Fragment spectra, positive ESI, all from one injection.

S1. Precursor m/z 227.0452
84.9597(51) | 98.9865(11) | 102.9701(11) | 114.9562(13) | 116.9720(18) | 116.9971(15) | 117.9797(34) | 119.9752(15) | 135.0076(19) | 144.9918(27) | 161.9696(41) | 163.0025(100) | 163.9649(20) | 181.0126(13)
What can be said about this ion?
Unknown. tR 6.9 min.

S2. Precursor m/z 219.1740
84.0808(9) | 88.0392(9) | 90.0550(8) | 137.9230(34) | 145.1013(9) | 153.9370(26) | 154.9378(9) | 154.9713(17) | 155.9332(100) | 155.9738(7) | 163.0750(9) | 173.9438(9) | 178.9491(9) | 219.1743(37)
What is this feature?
Best ion formula, uncertain: C15H23O+. The call may need more than this one scan. Much of the strong signal is not assigned to this ion. tR 7.6 min.

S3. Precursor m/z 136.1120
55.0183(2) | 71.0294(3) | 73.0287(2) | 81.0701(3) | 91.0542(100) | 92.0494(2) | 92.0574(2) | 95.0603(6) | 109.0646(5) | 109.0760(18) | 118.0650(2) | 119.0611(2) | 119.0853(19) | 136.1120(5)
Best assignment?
Mass differences fit NH3 to 119.0853, C2H7N to 91.0542. Best ion formula, uncertain: C9H14N+. The call may need more than this one scan. tR 7.0 min.

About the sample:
Instrument: Q Exactive
Sample: run type: blank; method: C18 RP-UHPLC positive mode, Q Exactive
Dataset: SEED Grants - - Urine
